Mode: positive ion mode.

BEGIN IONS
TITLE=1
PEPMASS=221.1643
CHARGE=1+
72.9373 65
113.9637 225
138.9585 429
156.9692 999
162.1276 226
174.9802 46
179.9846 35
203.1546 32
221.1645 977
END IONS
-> Reads as inorganic or metal-containing ion. Confidence 0.80. RT = 552 s

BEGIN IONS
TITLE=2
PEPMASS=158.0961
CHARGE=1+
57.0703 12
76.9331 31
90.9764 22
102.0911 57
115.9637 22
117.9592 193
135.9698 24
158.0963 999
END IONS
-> Reads as inorganic or metal-containing ion. Confidence 0.80. RT = 553 s

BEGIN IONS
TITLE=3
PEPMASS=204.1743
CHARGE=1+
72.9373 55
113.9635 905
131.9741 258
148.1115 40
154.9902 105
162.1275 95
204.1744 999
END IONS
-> Ion formula probably C14H22N+. This scan alone may not settle the call. Some main peaks are unassigned, so the spectrum may be mixed. RT = 556 s

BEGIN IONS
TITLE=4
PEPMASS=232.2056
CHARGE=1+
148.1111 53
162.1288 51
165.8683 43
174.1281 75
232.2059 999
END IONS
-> Ion C16H26N+, likely [M+H]+ of C16H25N; structure open. Confidence 0.71. RT = 556 s.
Structure candidates for C16H25N [M+H]+, most likely first: CCCCc1c(CC)c2n3c1CCC3CCC2 (in silico), p=0.09; CC(C)C1=CC2(C#N)C(C)CCCC2(C)CC1, p=0.07; Cc1cc2nc(c1)CCCCCCCCCC2, p=0.05; other, p=0.79

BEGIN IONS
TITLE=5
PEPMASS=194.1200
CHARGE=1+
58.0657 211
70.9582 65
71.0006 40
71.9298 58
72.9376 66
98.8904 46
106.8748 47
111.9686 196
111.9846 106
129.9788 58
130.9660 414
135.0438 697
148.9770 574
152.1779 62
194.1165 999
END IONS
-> Ion C11H16NO2+, likely [M+H]+ of C11H15NO2; structure open. RT = 558 s

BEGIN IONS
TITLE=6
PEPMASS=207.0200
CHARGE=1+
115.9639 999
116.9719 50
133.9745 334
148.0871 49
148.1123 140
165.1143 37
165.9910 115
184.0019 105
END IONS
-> Reads as inorganic or metal-containing ion. This scan alone may not settle the call. Confidence 0.78. RT = 558 s

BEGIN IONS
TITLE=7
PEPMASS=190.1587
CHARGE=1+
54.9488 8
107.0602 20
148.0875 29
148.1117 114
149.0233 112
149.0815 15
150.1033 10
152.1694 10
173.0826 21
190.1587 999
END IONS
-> The ion is C13H20N+. This scan alone may not settle the call. RT = 561 s

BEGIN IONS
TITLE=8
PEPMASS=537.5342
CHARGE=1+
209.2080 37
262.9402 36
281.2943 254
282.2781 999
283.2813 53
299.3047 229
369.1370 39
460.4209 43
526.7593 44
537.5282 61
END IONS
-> [M+H]+ of C34H68N2O2; a weak lead is N-[2-(hexadecanoylamino)ethyl]hexadecanamide, CCCCCCCCCCCCCCCC(=O)NCCNC(=O)CCCCCCCCCCCCCCC or something close to it. Confidence 0.67. RT = 563 s.
Structure candidates for C34H68N2O2 [M+H]+, most likely first: N-[2-(hexadecanoylamino)ethyl]hexadecanamide, CCCCCCCCCCCCCCCC(=O)NCCNC(=O)CCCCCCCCCCCCCCC, p=0.67; other, p=0.33

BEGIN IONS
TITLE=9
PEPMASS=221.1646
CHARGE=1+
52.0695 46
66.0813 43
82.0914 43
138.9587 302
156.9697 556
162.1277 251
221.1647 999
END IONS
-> The ion is C13H21N2O+. This scan alone may not settle the call. RT = 563 s

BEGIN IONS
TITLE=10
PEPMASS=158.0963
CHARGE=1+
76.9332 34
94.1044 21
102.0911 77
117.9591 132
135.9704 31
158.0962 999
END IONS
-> Reads as inorganic or metal-containing ion. This scan alone may not settle the call. Confidence 0.78. RT = 563 s

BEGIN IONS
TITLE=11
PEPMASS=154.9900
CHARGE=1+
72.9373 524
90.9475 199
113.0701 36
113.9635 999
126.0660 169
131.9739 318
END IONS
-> Reads as inorganic or metal-containing ion. Confidence 0.80. RT = 564 s

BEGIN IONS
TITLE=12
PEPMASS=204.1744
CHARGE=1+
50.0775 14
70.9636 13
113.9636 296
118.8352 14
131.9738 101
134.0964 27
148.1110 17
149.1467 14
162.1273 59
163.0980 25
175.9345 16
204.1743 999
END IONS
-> Ion formula probably C14H22N+. This scan alone may not settle the call. RT = 567 s

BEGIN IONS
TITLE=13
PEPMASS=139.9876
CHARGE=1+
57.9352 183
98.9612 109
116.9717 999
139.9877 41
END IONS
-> Reads as inorganic or metal-containing ion. Confidence 0.80. RT = 569 s

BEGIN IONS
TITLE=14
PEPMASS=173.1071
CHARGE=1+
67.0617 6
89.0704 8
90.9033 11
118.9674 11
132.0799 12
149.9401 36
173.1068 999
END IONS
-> The ion is C11H13N2+. This scan alone may not settle the call. RT = 570 s

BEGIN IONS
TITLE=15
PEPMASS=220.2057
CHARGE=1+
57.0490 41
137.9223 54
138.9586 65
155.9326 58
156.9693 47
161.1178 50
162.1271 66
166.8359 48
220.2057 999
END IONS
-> Ion formula probably C15H26N+. RT = 570 s

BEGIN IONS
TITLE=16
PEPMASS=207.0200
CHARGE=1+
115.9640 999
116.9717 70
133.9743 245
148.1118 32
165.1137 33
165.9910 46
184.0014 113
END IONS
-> Reads as inorganic or metal-containing ion. This scan alone may not settle the call. Confidence 0.77. RT = 571 s

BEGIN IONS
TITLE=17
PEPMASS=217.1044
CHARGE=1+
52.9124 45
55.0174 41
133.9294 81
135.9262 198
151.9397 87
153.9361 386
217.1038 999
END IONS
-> Reads as inorganic or metal-containing ion. Confidence 0.80. RT = 572 s

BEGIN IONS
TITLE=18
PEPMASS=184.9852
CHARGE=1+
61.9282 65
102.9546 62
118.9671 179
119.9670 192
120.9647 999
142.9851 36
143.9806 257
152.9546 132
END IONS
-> Reads as inorganic or metal-containing ion. Confidence 0.80. RT = 573 s

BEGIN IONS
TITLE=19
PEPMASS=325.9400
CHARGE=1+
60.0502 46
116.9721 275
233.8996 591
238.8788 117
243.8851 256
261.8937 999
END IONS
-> Reads as inorganic or metal-containing ion. Confidence 0.80. RT = 573 s

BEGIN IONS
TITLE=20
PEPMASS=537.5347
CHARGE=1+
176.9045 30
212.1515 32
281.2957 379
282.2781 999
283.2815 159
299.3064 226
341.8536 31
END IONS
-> [M+H]+ of C34H68N2O2; a weak lead is N-[2-(hexadecanoylamino)ethyl]hexadecanamide, CCCCCCCCCCCCCCCC(=O)NCCNC(=O)CCCCCCCCCCCCCCC or something close to it. Confidence 0.68. RT = 573 s.
Structure candidates for C34H68N2O2 [M+H]+, most likely first: N-[2-(hexadecanoylamino)ethyl]hexadecanamide, CCCCCCCCCCCCCCCC(=O)NCCNC(=O)CCCCCCCCCCCCCCC, p=0.68; other, p=0.32

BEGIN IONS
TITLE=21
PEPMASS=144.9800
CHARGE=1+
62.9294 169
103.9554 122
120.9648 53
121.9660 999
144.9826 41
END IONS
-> Reads as inorganic or metal-containing ion. This scan alone may not settle the call. Confidence 0.75. RT = 575 s

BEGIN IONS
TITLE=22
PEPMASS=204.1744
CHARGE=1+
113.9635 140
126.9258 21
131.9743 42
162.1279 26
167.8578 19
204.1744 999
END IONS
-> Ion formula probably C14H22N+. This scan alone may not settle the call. RT = 577 s

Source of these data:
Organism or sample type: Rattus
Instrument: Q Exactive
Preparation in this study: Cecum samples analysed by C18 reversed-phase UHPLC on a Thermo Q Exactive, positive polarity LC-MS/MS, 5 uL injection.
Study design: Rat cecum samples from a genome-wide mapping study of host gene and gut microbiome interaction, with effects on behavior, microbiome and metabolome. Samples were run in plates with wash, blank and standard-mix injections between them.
Material: cecum
Method: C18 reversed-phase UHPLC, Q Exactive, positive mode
Dataset: SEED - Rat Cecum
